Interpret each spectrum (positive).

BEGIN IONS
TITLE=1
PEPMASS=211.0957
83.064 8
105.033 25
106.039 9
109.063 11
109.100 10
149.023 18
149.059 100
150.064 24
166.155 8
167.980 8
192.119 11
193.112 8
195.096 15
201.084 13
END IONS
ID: [M+H]+ of C11H14O4, probably 2-(2-Hydroxyethoxy)ethyl benzoate, O=C(OCCOCCO)c1ccccc1. Class: Benzene and substituted derivatives. This scan alone may not settle the call. Retention time: 3.7 min.
Structure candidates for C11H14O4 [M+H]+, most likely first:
- 2-(2-Hydroxyethoxy)ethyl benzoate, O=C(OCCOCCO)c1ccccc1 0.76
- none of these 0.24
Fragment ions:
- m/z 149.059 C9H9O2+ (*CCOC(=O)c1ccccc1)
- m/z 149.023 C8H5O3+ (C3H10O lost)
- m/z 109.100 C8H13+
- m/z 105.033 C7H5O+ benzoyl

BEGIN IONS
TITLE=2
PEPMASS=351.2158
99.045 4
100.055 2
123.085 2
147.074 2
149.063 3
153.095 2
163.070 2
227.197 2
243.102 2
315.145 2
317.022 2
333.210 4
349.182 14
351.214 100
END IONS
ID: Ion formula probably C20H31O5+. Retention time: 3.8 min.

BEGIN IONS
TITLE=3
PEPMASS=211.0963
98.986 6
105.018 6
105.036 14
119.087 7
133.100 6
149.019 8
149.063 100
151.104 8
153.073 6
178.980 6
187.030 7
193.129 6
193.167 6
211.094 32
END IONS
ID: The ion is C11H15O4+. This scan alone may not settle the call. Some main peaks are unassigned, so the spectrum may be mixed. Retention time: 3.8 min.

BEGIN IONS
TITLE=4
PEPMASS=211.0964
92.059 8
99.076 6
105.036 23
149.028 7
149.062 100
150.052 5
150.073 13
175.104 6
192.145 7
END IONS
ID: [M+H]+ of C11H14O4, probably 2-(2-Hydroxyethoxy)ethyl benzoate, O=C(OCCOCCO)c1ccccc1. Class: Benzene and substituted derivatives. This scan alone may not settle the call. Retention time: 3.8 min.
Structure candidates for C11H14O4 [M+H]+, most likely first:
- 2-(2-Hydroxyethoxy)ethyl benzoate, O=C(OCCOCCO)c1ccccc1 0.76
- none of these 0.24
Fragment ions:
- m/z 149.062 C9H9O2+ (*CCOC(=O)c1ccccc1)

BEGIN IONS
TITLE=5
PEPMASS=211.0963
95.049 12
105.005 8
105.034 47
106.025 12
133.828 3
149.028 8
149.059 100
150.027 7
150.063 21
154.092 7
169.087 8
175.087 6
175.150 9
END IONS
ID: [M+H]+ of C11H14O4, probably 2-(2-Hydroxyethoxy)ethyl benzoate, O=C(OCCOCCO)c1ccccc1. Retention time: 3.8 min.
Structure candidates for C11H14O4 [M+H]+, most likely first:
- 2-(2-Hydroxyethoxy)ethyl benzoate, O=C(OCCOCCO)c1ccccc1 0.73
- none of these 0.27
Fragment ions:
- m/z 169.087 C9H13O3+ (C2H2O lost)
- m/z 149.059 C9H9O2+ (*CCOC(=O)c1ccccc1)
- m/z 105.034 C7H5O+ benzoyl
- m/z 95.049 C6H7O+

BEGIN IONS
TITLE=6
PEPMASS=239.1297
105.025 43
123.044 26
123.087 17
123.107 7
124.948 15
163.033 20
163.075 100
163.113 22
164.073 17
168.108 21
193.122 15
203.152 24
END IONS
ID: Likely formula C13H18O4 ([M+H]+, ion C13H19O4+). Class: Benzene and substituted derivatives. This scan alone may not settle the call. Retention time: 3.8 min.
Structure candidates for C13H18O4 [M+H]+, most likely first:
- 1-(2-hydroxypropoxy)propan-2-yl benzoate, CC(O)COCC(C)OC(=O)c1ccccc1 0.30
- 3-(3-hydroxypropoxy)propyl benzoate, O=C(OCCCOCCCO)c1ccccc1 0.11
- 2-(2-hydroxypropoxy)propyl benzoate, CC(O)COC(C)COC(=O)c1ccccc1 0.05
- 1-(1-hydroxypropan-2-yloxy)propan-2-yl benzoate, CC(CO)OCC(C)OC(=O)c1ccccc1 0.05
- 2-(1-hydroxypropan-2-yloxy)propyl benzoate, CC(CO)OC(C)COC(=O)c1ccccc1 0.03
- none of these 0.46
Fragment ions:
- m/z 193.122 C12H17O2+ (CH2O2 lost)
- m/z 163.113 C11H15O+ (C2H4O3 lost)
- m/z 163.075 C10H11O2+ (C3H8O2 lost)
- m/z 123.044 C7H7O2+

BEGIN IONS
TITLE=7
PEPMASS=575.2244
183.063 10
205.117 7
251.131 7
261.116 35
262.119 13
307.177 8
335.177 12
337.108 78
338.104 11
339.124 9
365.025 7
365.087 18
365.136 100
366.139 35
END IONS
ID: Ion formula probably C31H36NaO9+. This scan alone may not settle the call. Retention time: 3.9 min.
Fragment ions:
- m/z 339.124 C20H19O5+
- m/z 307.177 C14H27O7+
- m/z 251.131 C14H19O4+
- m/z 183.063 C7H12NaO4+

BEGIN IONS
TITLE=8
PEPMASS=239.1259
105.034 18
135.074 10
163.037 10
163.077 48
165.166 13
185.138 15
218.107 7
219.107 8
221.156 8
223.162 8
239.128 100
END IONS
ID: The ion is C13H19O4+. This scan alone may not settle the call. Retention time: 3.9 min.

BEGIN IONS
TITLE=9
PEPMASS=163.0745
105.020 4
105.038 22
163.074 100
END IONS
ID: The ion is C10H11O2+. This scan alone may not settle the call. Retention time: 3.9 min.

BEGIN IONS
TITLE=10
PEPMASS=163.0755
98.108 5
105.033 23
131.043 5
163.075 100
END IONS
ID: Ion formula probably C10H11O2+. Possibly formed in the source. Retention time: 3.9 min.
Fragment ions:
- m/z 163.075 precursor
- m/z 105.033 C7H5O+ (C3H6O lost)

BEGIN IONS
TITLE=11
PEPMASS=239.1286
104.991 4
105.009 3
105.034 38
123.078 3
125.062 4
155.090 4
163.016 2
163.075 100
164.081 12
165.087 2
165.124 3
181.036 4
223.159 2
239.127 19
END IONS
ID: Likely formula C13H18O4 ([M+H]+, ion C13H19O4+). Class: Benzene and substituted derivatives. This scan alone may not settle the call. Retention time: 3.9 min.
Structure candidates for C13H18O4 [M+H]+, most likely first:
- 1-(2-hydroxypropoxy)propan-2-yl benzoate, CC(O)COCC(C)OC(=O)c1ccccc1 0.17
- 1-(1-hydroxypropan-2-yloxy)propan-2-yl benzoate, CC(CO)OCC(C)OC(=O)c1ccccc1 0.08
- 2-(2-hydroxypropoxy)propyl benzoate, CC(O)COC(C)COC(=O)c1ccccc1 0.08
- 3-(3-hydroxypropoxy)propyl benzoate, O=C(OCCCOCCCO)c1ccccc1 0.05
- 2-(1-hydroxypropan-2-yloxy)propyl benzoate, CC(CO)OC(C)COC(=O)c1ccccc1 0.04
- none of these 0.58
Fragment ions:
- m/z 239.127 precursor
- m/z 163.075 C10H11O2+ (C3H8O2 lost)
- m/z 105.034 C7H5O+

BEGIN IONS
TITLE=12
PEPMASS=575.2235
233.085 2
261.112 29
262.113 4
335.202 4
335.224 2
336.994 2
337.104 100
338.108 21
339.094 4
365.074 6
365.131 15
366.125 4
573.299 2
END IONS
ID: Ion formula probably C31H36NaO9+. Retention time: 3.9 min.

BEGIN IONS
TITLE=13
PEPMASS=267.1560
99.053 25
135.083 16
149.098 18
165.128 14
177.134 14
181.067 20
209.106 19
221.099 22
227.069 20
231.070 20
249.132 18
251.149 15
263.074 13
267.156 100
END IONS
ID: Ion formula probably C15H23O4+. This scan alone may not settle the call. Retention time: 4.0 min.

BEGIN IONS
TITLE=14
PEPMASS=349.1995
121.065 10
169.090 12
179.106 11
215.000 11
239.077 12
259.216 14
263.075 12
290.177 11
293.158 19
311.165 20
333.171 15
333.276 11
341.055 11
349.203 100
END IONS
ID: Ion formula probably C20H29O5+. Retention time: 4.0 min.

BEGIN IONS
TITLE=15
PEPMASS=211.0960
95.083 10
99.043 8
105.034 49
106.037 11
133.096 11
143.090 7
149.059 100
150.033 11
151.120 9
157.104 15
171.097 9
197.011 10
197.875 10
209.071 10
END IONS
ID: Likely formula C11H14O4 ([M+H]+, ion C11H15O4+). Retention time: 4.0 min.
Structure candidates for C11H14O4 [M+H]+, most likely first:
- 2-(2-Hydroxyethoxy)ethyl benzoate, O=C(OCCOCCO)c1ccccc1 0.46
- 2-(methoxymethoxy)ethyl benzoate, COCOCCOC(=O)c1ccccc1 0.15
- none of these 0.39
Fragment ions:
- m/z 149.059 C9H9O2+ (C2H6O2 lost)
- m/z 105.034 C7H5O+
- m/z 99.043 C5H7O2+

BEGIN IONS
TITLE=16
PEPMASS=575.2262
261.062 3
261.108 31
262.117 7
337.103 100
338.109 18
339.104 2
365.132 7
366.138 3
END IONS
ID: Ion formula probably C31H36NaO9+. Retention time: 4.0 min.
Fragment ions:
- m/z 365.132 C20H22NaO5+
- m/z 261.108 C13H18NaO4+

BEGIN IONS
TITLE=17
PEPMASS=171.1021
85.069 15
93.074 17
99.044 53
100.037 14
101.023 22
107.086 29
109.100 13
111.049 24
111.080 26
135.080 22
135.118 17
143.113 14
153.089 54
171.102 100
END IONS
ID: Ion formula probably C9H15O3+. Retention time: 4.1 min.
Structure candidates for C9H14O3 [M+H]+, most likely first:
- 4-propyl-3,3a,4,6a-tetrahydro-2H-furo[2,3-b]furan-5-one, CCCC1C(=O)OC2OCCC21 0.11
- CC1CC2OC(=O)CC2C1CO 0.06
- 7-ethyl-5-methyl-6,8-dioxabicyclo[3.2.1]octan-3-one, CCC1OC2(C)CC(=O)CC1O2 0.04
- 3a-ethyl-3,4,5,7a-tetrahydro-2H-furo[2,3-b]pyran-6-one, CCC12CCOC1OC(=O)CC2 0.04
- none of these 0.75
Fragment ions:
- m/z 171.102 precursor
- m/z 153.089 C9H13O2+ (H2O lost)
- m/z 135.080 C9H11O+ (2 H2O lost)
- m/z 111.080 C7H11O+ (C2H4O2 lost)
- m/z 109.100 C8H13+ (CH2O3 lost)
- m/z 107.086 C8H11+ (CH2O2 + H2O lost)
- m/z 101.023 C4H5O3+ (C5H10 lost)
- m/z 99.044 C5H7O2+ (C4H8O lost)

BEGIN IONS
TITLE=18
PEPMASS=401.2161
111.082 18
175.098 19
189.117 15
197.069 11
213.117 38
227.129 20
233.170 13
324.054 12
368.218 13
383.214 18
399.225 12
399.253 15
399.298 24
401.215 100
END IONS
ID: Ion formula probably C20H33O8+. Another ion of the same compound would help confirm this. Some main peaks are unassigned, so the spectrum may be mixed. Retention time: 4.1 min.

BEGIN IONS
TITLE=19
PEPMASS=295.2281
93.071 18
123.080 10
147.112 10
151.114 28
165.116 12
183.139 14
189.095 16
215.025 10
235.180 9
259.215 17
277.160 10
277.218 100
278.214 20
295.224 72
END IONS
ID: Ion formula probably C18H31O3+. Retention time: 4.1 min.
Fragment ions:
- m/z 295.224 precursor
- m/z 277.218 C18H29O2+ (H2O lost)
- m/z 183.139 C11H19O2+
- m/z 123.080 C8H11O+
- m/z 93.071 C7H9+

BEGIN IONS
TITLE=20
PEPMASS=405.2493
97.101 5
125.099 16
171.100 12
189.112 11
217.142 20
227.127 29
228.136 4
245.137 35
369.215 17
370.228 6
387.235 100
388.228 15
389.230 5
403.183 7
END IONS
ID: Ion formula probably C20H37O8+. Retention time: 4.2 min.
Fragment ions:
- m/z 387.235 C20H35O7+ (H2O lost)
- m/z 245.137 C12H21O5+
- m/z 227.127 C12H19O4+
- m/z 217.142 C11H21O4+
- m/z 189.112 C9H17O4+
- m/z 171.100 C9H15O3+
- m/z 97.101 C7H13+

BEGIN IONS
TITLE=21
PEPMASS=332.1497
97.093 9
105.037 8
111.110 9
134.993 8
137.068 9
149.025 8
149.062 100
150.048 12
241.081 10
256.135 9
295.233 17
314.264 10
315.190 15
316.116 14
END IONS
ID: Ion formula probably C18H22NO5+. This scan alone may not settle the call. Some main peaks are unassigned, so the spectrum may be mixed. Retention time: 4.2 min.

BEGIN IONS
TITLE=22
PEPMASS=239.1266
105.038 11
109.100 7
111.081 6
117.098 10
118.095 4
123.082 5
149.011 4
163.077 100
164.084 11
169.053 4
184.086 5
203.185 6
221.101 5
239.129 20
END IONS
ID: Likely formula C13H18O4 ([M+H]+, ion C13H19O4+). Class: Benzene and substituted derivatives. This scan alone may not settle the call. Retention time: 4.2 min.
Structure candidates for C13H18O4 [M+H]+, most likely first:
- 1-(2-hydroxypropoxy)propan-2-yl benzoate, CC(O)COCC(C)OC(=O)c1ccccc1 0.17
- 1-(1-hydroxypropan-2-yloxy)propan-2-yl benzoate, CC(CO)OCC(C)OC(=O)c1ccccc1 0.08
- 2-(2-hydroxypropoxy)propyl benzoate, CC(O)COC(C)COC(=O)c1ccccc1 0.08
- 3-(3-hydroxypropoxy)propyl benzoate, O=C(OCCCOCCCO)c1ccccc1 0.05
- 2-(1-hydroxypropan-2-yloxy)propyl benzoate, CC(CO)OC(C)COC(=O)c1ccccc1 0.04
- none of these 0.58
Fragment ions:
- m/z 239.129 precursor
- m/z 163.077 C10H11O2+ (C3H8O2 lost)
- m/z 111.081 C7H11O+
- m/z 109.100 C8H13+

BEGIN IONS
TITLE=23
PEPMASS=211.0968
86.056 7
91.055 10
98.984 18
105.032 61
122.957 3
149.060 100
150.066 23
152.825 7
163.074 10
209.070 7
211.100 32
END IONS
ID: [M+H]+ of C11H14O4, probably 2-(2-Hydroxyethoxy)ethyl benzoate, O=C(OCCOCCO)c1ccccc1. Retention time: 4.2 min.
Structure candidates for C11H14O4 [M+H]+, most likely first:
- 2-(2-Hydroxyethoxy)ethyl benzoate, O=C(OCCOCCO)c1ccccc1 0.73
- none of these 0.27
Fragment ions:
- m/z 163.074 C10H11O2+ (CH4O2 lost)
- m/z 149.060 C9H9O2+ (*CCOC(=O)c1ccccc1)
- m/z 105.032 C7H5O+ benzoyl
- m/z 91.055 C7H7+

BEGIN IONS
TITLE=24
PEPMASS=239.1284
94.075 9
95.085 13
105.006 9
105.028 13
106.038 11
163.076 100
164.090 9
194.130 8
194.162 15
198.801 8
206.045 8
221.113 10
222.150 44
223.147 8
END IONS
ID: Likely formula C13H18O4 ([M+H]+, ion C13H19O4+). Class: Benzene and substituted derivatives. This scan alone may not settle the call. Retention time: 4.2 min.
Structure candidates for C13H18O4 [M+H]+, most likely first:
- 1-(2-hydroxypropoxy)propan-2-yl benzoate, CC(O)COCC(C)OC(=O)c1ccccc1 0.30
- 3-(3-hydroxypropoxy)propyl benzoate, O=C(OCCCOCCCO)c1ccccc1 0.11
- 2-(2-hydroxypropoxy)propyl benzoate, CC(O)COC(C)COC(=O)c1ccccc1 0.05
- 1-(1-hydroxypropan-2-yloxy)propan-2-yl benzoate, CC(CO)OCC(C)OC(=O)c1ccccc1 0.05
- 2-(1-hydroxypropan-2-yloxy)propyl benzoate, CC(CO)OC(C)COC(=O)c1ccccc1 0.03
- none of these 0.46
Fragment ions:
- m/z 163.076 C10H11O2+ (C3H8O2 lost)
- m/z 95.085 C7H11+

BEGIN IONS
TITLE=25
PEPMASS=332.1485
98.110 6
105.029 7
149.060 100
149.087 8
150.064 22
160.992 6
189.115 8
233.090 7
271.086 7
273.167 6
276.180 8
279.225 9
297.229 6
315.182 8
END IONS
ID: Ion formula probably C18H22NO5+. Retention time: 4.2 min.
Fragment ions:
- m/z 149.060 C9H9O2+

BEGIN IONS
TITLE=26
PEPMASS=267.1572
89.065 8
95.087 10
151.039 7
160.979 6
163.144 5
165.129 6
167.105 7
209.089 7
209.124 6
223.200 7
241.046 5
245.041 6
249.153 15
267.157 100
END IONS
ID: Ion formula probably C15H23O4+. This scan alone may not settle the call. Retention time: 4.2 min.

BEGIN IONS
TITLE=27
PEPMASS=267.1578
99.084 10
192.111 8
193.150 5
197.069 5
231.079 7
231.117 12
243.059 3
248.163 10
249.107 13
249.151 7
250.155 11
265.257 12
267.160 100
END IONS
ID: Ion formula probably C15H23O4+. This scan alone may not settle the call. Retention time: 4.2 min.

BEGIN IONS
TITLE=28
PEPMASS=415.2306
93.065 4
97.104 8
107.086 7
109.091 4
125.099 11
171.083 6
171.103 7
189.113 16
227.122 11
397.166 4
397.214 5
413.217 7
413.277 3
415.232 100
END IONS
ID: Ion formula probably C21H35O8+. Another ion of the same compound would help confirm this. Retention time: 4.3 min.

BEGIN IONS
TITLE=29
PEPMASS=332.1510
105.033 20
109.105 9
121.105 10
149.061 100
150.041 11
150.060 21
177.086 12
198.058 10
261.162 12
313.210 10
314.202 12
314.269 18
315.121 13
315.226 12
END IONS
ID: Likely formula C18H18O5 ([M+NH4]+, ion C18H22NO5+). This scan alone may not settle the call. Retention time: 4.3 min.
Structure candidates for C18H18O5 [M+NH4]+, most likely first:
- Diethylene glycol dibenzoate, O=C(OCCOCCOC(=O)c1ccccc1)c1ccccc1 0.32
- none of these 0.68
Fragment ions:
- m/z 315.121 C18H19O5+ (NH3 lost)
- m/z 150.041 C4H8NO5+
- m/z 149.061 C9H9O2+
- m/z 105.033 C7H5O+

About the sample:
Source given for the study: environmental samples
Acquired on: maXis
Treatment: cadaver decomposition
Setting: semi-arid steppe facility
Material: soil swab near human cadaver
Method: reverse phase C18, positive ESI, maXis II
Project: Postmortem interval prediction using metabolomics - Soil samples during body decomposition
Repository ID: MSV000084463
